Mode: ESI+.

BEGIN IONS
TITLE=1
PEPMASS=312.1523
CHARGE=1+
56.050 92 C3H6N+
70.066 499 C4H8N+
72.081 269 C4H10N+
74.060 31 C3H8NO+
84.045 117 C4H6NO+
84.081 155 C5H10N+
86.096 219 C5H12N+
88.039 22 C3H6NO2+
101.071 28 C4H9N2O+
104.053 233
110.072 178 C5H8N3+
116.071 85 C5H10NO2+
119.049 29
120.081 69
129.103 111
136.076 473
147.113 21 C6H15N2O2+
155.043 89
156.077 39 C6H10N3O2+
165.055 24
169.134 247
182.082 28
197.128 148 C8H15N5O+•
199.069 309
215.140 29
268.127 128
282.143 73
312.154 999 C9H22N5O7+ precursor
END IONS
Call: Ion formula probably C9H22N5O7+. Possibly formed in the source. (p = 0.85). tR 0.8 min.

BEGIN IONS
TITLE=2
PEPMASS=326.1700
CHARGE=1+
70.066 347 C4H8N+
71.069 22
72.081 183 C4H10N+
84.045 80 C4H6NO+
84.081 134 C5H10N+
86.097 262 C5H12N+
102.055 22 C4H8NO2+
110.071 281 C5H8N3+
116.071 32 C5H10NO2+
120.081 136 C8H10N+
121.084 22
129.102 95
136.076 101 C8H10NO+
154.084 21 C6H13NNaO2+
156.077 66 C6H10N3O2+
169.058 234 C5H10N2NaO3+
182.129 31 C9H16N3O+
183.149 82 C10H19N2O+
195.074 31 C7H12N2NaO3+
211.144 28 C11H19N2O2+
213.085 422 C7H14N2NaO4+
213.124 98 C10H17N2O3+
214.087 19
225.121 82 C9H18N2NaO3+
227.101 23 C8H16N2NaO4+
282.142 308 C11H21N3NaO4+
308.156 27
326.169 999 C13H25N3NaO5+ precursor
END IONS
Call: Ion C13H25N3NaO5+, likely [M+Na]+ of C13H25N3O5; structure open. (p = 0.71). tR 0.8 min.

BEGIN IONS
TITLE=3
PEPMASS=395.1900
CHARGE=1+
70.066 457 C4H8N+
72.081 804 C4H10N+
74.060 61 C3H8NO+
84.045 168 C4H6NO+
84.081 224 C5H10N+
86.097 449 C5H12N+
87.056 184 C3H7N2O+
88.039 222 C3H6NO2+
110.071 134 C5H8N3+
116.070 107 C5H10NO2+
120.081 999 C8H10N+
129.102 187
130.050 102 C5H8NO3+
136.076 104 C8H10NO+
141.102 111 C7H13N2O+
165.102 166 C9H13N2O+
166.086 56 C9H12NO2+
169.059 135 C5H10N2NaO3+
169.097 110 C8H13N2O2+
184.072 52 C7H10N3O3+
185.056 60 C7H9N2O4+
186.124 377 C8H16N3O2+
202.082 96 C7H12N3O4+
214.119 137 C9H16N3O3+
230.078 62
283.101 155 C9H16N4NaO5+
324.189 133 C14H27N3NaO4+
350.206 62
END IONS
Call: Ion formula probably C16H28N4NaO6+. This ion alone may not settle the call. (p = 0.50). tR 0.8 min.

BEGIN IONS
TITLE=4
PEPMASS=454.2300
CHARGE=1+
60.045 164 C2H6NO+
70.066 603 C4H8N+
72.081 496 C4H10N+
74.060 90 C3H8NO+
84.045 168 C4H6NO+
84.081 405 C5H10N+
86.097 466 C5H12N+
87.055 163 C3H7N2O+
102.055 95 C4H8NO2+
110.071 516 C5H8N3+
116.071 56 C5H10NO2+
120.081 466 C8H10N+
129.102 400
136.076 498 C8H10NO+
156.077 230 C6H10N3O2+
169.059 63
183.149 78 C10H19N2O+
211.144 152 C11H19N2O2+
225.098 61
229.155 99 C11H21N2O3+
326.208 100 C16H28N3O4+
341.107 164
341.144 98
365.180 53
383.190 167
410.204 162 C18H28N5O6+
437.201 57
454.231 999 C20H32N5O7+ precursor
END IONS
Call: Ion formula probably C20H32N5O7+. This ion alone may not settle the call. (p = 0.83). tR 0.8 min.

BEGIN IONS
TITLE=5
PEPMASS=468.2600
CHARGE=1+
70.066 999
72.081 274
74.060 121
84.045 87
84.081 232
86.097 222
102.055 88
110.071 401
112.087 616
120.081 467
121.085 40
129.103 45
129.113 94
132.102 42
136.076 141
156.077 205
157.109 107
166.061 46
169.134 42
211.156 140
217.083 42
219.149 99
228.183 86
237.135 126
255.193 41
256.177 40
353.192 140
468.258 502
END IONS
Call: Fragments with one fitting formula: 157.109 C6H13N4O+, 136.076 C8H10NO+, 120.081 C8H10N+, 112.087 C5H10N3+, 110.071 C5H8N3+, 102.055 C4H8NO2+, 86.097 C5H12N+, 84.081 C5H10N+, 84.045 C4H6NO+, 74.060 C3H8NO+, 72.081 C4H10N+, 70.066 C4H8N+. Possible markers: 120.081 (phenylalanine immonium), 110.071 (histidine immonium), 86.097 (leucine or isoleucine immonium). Tentative formulas, best first: C25H34N5O4+ (score 0.14, explains 96%). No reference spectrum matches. tR 0.8 min.

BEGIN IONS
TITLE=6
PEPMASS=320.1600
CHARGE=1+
60.045 157 C2H6NO+
70.066 952 C4H8N+
72.081 962 C4H10N+
74.060 394 C3H8NO+
84.045 200 C4H6NO+
84.081 222 C5H10N+
86.097 999 C5H12N+
104.053 224
110.071 584 C5H8N3+
116.070 278 C5H10NO2+
120.081 608 C8H10N+
129.102 149
130.050 146 C5H8NO3+
132.102 211 C6H14NO2+
143.082 202 C6H11N2O2+
143.118 667 C7H15N2O+
150.059 334
156.077 122 C6H10N3O2+
159.091 225 C10H11N2+
161.092 412 C6H13N2O3+
171.113 204 C8H15N2O2+
173.092 141 C7H13N2O3+
173.129 177 C8H17N2O2+
189.087 413 C7H13N2O4+
217.136 203
219.134 213
221.097 152
249.124 140 C13H17N2O3+
END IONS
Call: Ion formula probably C16H22N3O4+. A better scan would help confirm this. (p = 0.66). tR 0.8 min.

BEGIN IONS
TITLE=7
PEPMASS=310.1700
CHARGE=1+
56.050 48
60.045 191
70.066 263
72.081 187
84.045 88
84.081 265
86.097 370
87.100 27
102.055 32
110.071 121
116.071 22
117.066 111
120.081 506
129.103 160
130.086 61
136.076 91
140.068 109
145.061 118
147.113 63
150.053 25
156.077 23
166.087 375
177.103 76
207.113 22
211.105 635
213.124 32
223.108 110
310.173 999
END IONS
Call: Fragments with one fitting formula: 136.076 C8H10NO+, 120.081 C8H10N+, 110.071 C5H8N3+, 86.097 C5H12N+, 84.081 C5H10N+, 84.045 C4H6NO+, 72.081 C4H10N+, 70.066 C4H8N+, 60.045 C2H6NO+, 56.050 C3H6N+. Possible markers: 120.081 (phenylalanine immonium), 110.071 (histidine immonium), 86.097 (leucine or isoleucine immonium). Formula: undetermined. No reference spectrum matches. tR 0.8 min.

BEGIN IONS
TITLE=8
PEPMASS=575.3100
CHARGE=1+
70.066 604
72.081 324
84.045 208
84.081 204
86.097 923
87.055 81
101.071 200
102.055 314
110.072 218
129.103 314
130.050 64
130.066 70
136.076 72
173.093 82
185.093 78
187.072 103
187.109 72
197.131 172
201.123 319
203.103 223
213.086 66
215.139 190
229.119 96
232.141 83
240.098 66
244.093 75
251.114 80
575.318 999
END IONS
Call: Fragments with one fitting formula: 136.076 C8H10NO+, 130.066 C9H8N+, 130.050 C5H8NO3+, 110.072 C5H8N3+, 102.055 C4H8NO2+, 101.071 C4H9N2O+, 87.055 C3H7N2O+, 86.097 C5H12N+, 84.081 C5H10N+, 84.045 C4H6NO+, 72.081 C4H10N+, 70.066 C4H8N+. Possible markers: 110.072 (histidine immonium), 86.097 (leucine or isoleucine immonium), 84.081 (lysine or pipecolate immonium). Formula: undetermined. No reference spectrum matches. tR 0.8 min.

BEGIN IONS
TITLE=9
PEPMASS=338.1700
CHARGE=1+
56.050 78 C3H6N+
70.066 199 C4H8N+
72.081 597 C4H10N+
74.060 158 C3H8NO+
84.045 158 C4H6NO+
84.081 201 C5H10N+
86.097 579 C5H12N+
101.071 236 C4H9N2O+
110.071 126 C5H8N3+
120.081 999 C8H10N+
121.084 80
127.050 70 C5H7N2O2+
129.102 293
130.087 71 C6H12NO2+
136.076 201 C8H10NO+
157.097 82 C7H13N2O2+
165.055 101 C9H9O3+
166.086 103 C9H12NO2+
173.129 87 C8H17N2O2+
176.107 88 C11H14NO+
177.102 131 C10H13N2O+
182.081 187 C9H12NO3+
221.129 895 C12H17N2O2+
226.080 126
237.124 90 C12H17N2O3+
239.103 119 C11H15N2O4+
249.124 120 C13H17N2O3+
338.170 88 C16H24N3O5+ precursor
END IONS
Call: [M+H]+ of C16H23N3O5; a weak lead is Ala-Thr-Phe, CC(N)C(=O)NC(C(=O)NC(Cc1ccccc1)C(=O)O)C(C)O or something close to it. (p = 0.50). tR 0.8 min.

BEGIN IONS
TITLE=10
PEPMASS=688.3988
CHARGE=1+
70.066 435 C4H8N+
72.081 44 C4H10N+
84.045 60 C4H6NO+
84.081 45 C5H10N+
86.097 999 C5H12N+
101.071 38
112.087 88 C5H10N3+
172.109 44 C7H14N3O2+
173.092 45 C7H13N2O3+
185.093 87 C8H13N2O3+
188.071 47 C11H10NO2+
199.181 238 C11H23N2O+
203.103 58
213.088 72
215.114 165 C8H15N4O3+
227.175 70 C12H23N2O2+
231.100 56 C10H11N6O+
232.141 75 C8H18N5O3+
251.115 56 C11H15N4O3+
261.127 59
344.158 57
358.781 42
530.938 43
688.398 762 C29H54N9O10+ precursor
END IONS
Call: Ion C29H54N9O10+, likely [M+H]+ of C29H53N9O10; structure open. (p = 0.79). tR 0.7 min.

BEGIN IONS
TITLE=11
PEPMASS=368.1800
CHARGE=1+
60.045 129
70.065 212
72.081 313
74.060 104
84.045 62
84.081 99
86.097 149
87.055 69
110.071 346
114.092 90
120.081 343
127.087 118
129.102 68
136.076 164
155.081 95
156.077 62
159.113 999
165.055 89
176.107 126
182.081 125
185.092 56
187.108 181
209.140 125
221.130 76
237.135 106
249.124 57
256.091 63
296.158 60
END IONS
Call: Fragments with one fitting formula: 159.113 C7H15N2O2+, 136.076 C8H10NO+, 127.087 C6H11N2O+, 120.081 C8H10N+, 114.092 C6H12NO+, 110.071 C5H8N3+, 87.055 C3H7N2O+, 86.097 C5H12N+, 84.081 C5H10N+, 84.045 C4H6NO+, 74.060 C3H8NO+, 72.081 C4H10N+, 70.065 C4H8N+, 60.045 C2H6NO+. Possible markers: 136.076 (tyrosine immonium), 120.081 (phenylalanine immonium), 110.071 (histidine immonium). Formula: undetermined. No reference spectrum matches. tR 0.8 min.

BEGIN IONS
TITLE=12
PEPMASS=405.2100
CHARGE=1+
60.045 122 C2H6NO+
60.056 99
70.066 451 C4H8N+
72.081 343 C4H10N+
74.060 188 C3H8NO+
84.045 235 C4H6NO+
84.081 228 C5H10N+
86.097 804 C5H12N+
101.071 88 C4H9N2O+
102.055 191 C4H8NO2+
110.071 155 C5H8N3+
112.087 100 C5H10N3+
116.071 160 C5H10NO2+
129.102 206
130.050 95 C5H8NO3+
132.102 97 C6H14NO2+
141.066 107 C6H9N2O2+
158.093 119 C6H12N3O2+
159.077 131 C6H11N2O3+
173.129 162 C8H17N2O2+
175.119 713 C6H15N4O2+
187.071 111 C7H11N2O4+
187.144 95 C9H19N2O2+
201.123 159 C9H17N2O3+
203.103 210 C8H15N2O4+
219.080 88 C14H9N3+•
231.098 112 C9H15N2O5+
405.210 999 C15H29N6O7+ precursor
END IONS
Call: Ion C15H29N6O7+, likely [M+H]+ of C15H28N6O7; structure open. Class: Polypeptides. (p = 0.88). tR 0.7 min.
Chance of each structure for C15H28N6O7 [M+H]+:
Thr-Glu-Arg, CC(O)C(N)C(=O)NC(CCC(=O)O)C(=O)NC(CCCN=C(N)N)C(=O)O 50%
something else 50%

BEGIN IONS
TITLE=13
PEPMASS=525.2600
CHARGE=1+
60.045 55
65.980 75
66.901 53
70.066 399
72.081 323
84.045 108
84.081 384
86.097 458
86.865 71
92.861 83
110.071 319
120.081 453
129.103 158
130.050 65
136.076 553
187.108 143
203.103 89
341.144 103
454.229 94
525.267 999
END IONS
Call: Fragments with one fitting formula: 136.076 C8H10NO+, 130.050 C5H8NO3+, 120.081 C8H10N+, 110.071 C5H8N3+, 86.097 C5H12N+, 84.081 C5H10N+, 84.045 C4H6NO+, 72.081 C4H10N+, 70.066 C4H8N+, 60.045 C2H6NO+. Possible markers: 136.076 (tyrosine immonium), 120.081 (phenylalanine immonium), 110.071 (histidine immonium). Formula: undetermined. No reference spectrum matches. tR 0.8 min.

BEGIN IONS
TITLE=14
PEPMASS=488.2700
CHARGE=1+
70.065 387 C4H8N+
72.081 220 C4H10N+
84.045 116 C4H6NO+
84.081 185 C5H10N+
86.097 999 C5H12N+
87.056 33
101.071 88 C4H9N2O+
102.055 64 C4H8NO2+
110.071 110 C5H8N3+
116.071 59 C5H10NO2+
129.102 243
130.050 88 C5H8NO3+
130.086 62 C6H12NO2+
147.077 116 C5H11N2O3+
147.113 131 C6H15N2O2+
173.129 90 C8H17N2O2+
183.113 73 C9H15N2O2+
185.092 54 C8H13N2O3+
185.165 78 C10H21N2O+
199.181 61 C11H23N2O+
200.140 136 C9H18N3O2+
201.123 87 C9H17N2O3+
215.139 60 C10H19N2O3+
228.135 62 C10H18N3O3+
244.094 60 C9H14N3O5+
259.093 56 C10H15N2O6+
260.197 80 C12H26N3O3+
262.104 56 C9H16N3O6+
END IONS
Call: Ion formula probably C21H38N5O8+. (p = 0.68). tR 0.8 min.

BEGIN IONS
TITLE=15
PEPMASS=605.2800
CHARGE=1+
70.065 219 C4H8N+
72.081 251 C4H10N+
74.060 95 C3H8NO+
80.095 56
84.044 222 C4H6NO+
86.097 999 C5H12N+
87.056 77 C3H7N2O+
101.071 62 C4H9N2O+
102.055 361 C4H8NO2+
110.071 80 C5H8N3+
118.086 64 C5H12NO2+
129.102 124
131.082 63 C5H11N2O2+
139.975 60
141.065 82 C6H9N2O2+
147.113 60 C6H15N2O2+
156.077 58 C6H10N3O2+
171.076 96 C7H11N2O3+
187.072 78 C7H11N2O4+
197.130 92
199.074 72 C9H7N6+
217.082 118 C8H13N2O5+
229.117 84
578.793 76
END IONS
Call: Ion formula probably C24H41N6O12+. A better scan would help confirm this. (p = 0.63). tR 0.8 min.

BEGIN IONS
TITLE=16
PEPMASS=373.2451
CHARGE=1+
70.066 156 C4H8N+
72.081 128 C4H10N+
84.045 135 C4H6NO+
84.081 221 C5H10N+
86.097 999 C5H12N+
87.100 26
98.097 70 C6H12N+
101.071 85 C4H9N2O+
102.055 49 C4H8NO2+
110.071 47 C5H8N3+
116.071 24
120.081 38
129.066 30
129.102 145
130.050 313 C5H8NO3+
130.087 70 C6H12NO2+
132.102 32
143.118 43 C7H15N2O+
147.077 696 C5H11N2O3+
147.113 107 C6H15N2O2+
173.129 27
185.165 72 C10H21N2O+
199.181 219 C11H23N2O+
213.160 32
227.175 55 C12H23N2O2+
260.161 94 C11H22N3O4+
260.197 38
373.246 52 C17H33N4O5+ precursor
END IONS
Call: [M+H]+ of C17H32N4O5; a weak lead is Ile-Ile-Gln, CCC(C)C(N)C(=O)NC(C(=O)NC(CCC(N)=O)C(=O)O)C(C)CC or something close to it. (p = 0.52). tR 0.7 min.
Chance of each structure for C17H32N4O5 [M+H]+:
Ile-Ile-Gln, CCC(C)C(N)C(=O)NC(C(=O)NC(CCC(N)=O)C(=O)O)C(C)CC 16%
Ile-Leu-Gln, CCC(C)C(N)C(=O)NC(CC(C)C)C(=O)NC(CCC(N)=O)C(=O)O 5%
Leu-Ile-Gln, CCC(C)C(NC(=O)C(N)CC(C)C)C(=O)NC(CCC(N)=O)C(=O)O 4%
Leu-Leu-Gln, CC(C)CC(N)C(=O)NC(CC(C)C)C(=O)NC(CCC(N)=O)C(=O)O 4%
something else 71%

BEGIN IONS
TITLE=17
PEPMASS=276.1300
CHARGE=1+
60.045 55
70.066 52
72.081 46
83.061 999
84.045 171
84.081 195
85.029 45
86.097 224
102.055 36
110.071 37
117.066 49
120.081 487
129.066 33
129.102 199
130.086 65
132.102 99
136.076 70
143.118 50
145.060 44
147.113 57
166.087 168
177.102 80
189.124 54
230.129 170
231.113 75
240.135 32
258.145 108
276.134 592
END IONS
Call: Fragments with one fitting formula: 147.113 C6H15N2O2+, 136.076 C8H10NO+, 130.086 C6H12NO2+, 120.081 C8H10N+, 83.061 C4H7N2+, 70.066 C4H8N+, 60.045 C2H6NO+. Possible markers: 120.081 (phenylalanine immonium). Tentative formulas, best first: C9H18N5O5+ (score 0.25, explains 77%). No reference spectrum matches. tR 0.7 min.

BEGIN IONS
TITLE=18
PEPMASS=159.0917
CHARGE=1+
55.935 68
60.045 28
72.081 23
72.937 14
74.060 22
87.055 25
90.948 16
113.964 17
114.092 20
115.054 25
117.057 33
118.065 23
125.961 16
128.951 52
130.065 138 C9H8N+
131.081 17
132.081 660 C9H10N+
133.084 24
135.945 27
142.065 84 C10H8N+
146.962 49
153.956 25
159.092 999 C10H11N2+ precursor
END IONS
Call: The ion is C10H11N2+. A better scan would help confirm this. (p = 0.97). tR 0.7 min.

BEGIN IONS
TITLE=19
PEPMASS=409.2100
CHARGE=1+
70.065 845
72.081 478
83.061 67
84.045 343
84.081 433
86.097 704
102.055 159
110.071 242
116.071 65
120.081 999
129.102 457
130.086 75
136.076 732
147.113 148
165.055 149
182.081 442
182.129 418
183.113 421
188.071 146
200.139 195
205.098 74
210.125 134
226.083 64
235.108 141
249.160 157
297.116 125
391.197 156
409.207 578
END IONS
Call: Fragments with one fitting formula: 147.113 C6H15N2O2+, 136.076 C8H10NO+, 130.086 C6H12NO2+, 120.081 C8H10N+, 116.071 C5H10NO2+, 110.071 C5H8N3+, 102.055 C4H8NO2+, 86.097 C5H12N+, 84.081 C5H10N+, 84.045 C4H6NO+, 83.061 C4H7N2+, 72.081 C4H10N+, 70.065 C4H8N+. Possible markers: 136.076 (tyrosine immonium), 120.081 (phenylalanine immonium), 110.071 (histidine immonium). Tentative formulas, best first: C19H29N4O6+ (score 0.08, explains 100%). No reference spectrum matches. tR 0.8 min.

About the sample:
Sample origin: Mus musculus
MS platform: Q Exactive
Method: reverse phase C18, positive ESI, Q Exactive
Extract: methanol-water (1:1)
Data set: ABX 3D Mouse Plates 1-16
Keywords: 3DMouse
MassIVE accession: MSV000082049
